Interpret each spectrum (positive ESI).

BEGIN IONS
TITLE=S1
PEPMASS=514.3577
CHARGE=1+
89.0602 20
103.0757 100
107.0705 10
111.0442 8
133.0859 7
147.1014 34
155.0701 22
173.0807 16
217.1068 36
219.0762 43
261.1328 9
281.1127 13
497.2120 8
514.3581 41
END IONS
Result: Tentative composition C24H52NO10+. This ion alone may not settle the call. (p = 0.72). Retention 228 s.
Peaks:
- 514.3581 precursor
- 261.1328 C12H21O6+
- 217.1068 C10H17O5+
- 173.0807 C8H13O4+
- 147.1014 C7H15O3+
- 111.0442 C6H7O2+
- 107.0705 C4H11O3+
- 103.0757 C5H11O2+
- 89.0602 C4H9O2+

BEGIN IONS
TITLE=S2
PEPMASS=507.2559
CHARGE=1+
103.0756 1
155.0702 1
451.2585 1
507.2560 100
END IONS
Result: Likely formula C22H44O10 ([M+K]+, ion C22H44KO10+). This ion alone may not settle the call. (p = 0.80). Retention 228 s.
Peaks:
- 507.2560 precursor
- 103.0756 C5H11O2+

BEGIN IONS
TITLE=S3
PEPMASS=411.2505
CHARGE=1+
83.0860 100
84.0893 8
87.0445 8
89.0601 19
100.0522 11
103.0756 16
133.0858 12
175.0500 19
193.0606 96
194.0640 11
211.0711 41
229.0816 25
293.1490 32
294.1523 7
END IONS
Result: Fragments with one fitting formula: 89.0601 C4H9O2+, 87.0445 C4H7O2+, 83.0860 C6H11+. Tentative formulas, best first: C21H35N2O6+ 0.28. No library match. Retention 229 s.

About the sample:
Sample origin: Homo sapiens
Acquired on: Q Exactive
Study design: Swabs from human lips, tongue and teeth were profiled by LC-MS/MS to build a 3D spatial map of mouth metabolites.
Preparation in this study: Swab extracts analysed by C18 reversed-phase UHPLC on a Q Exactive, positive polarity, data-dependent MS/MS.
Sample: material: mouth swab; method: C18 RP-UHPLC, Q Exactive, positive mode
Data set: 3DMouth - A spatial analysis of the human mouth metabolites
Keywords: Human, Swab, Mouth, Teeth
MassIVE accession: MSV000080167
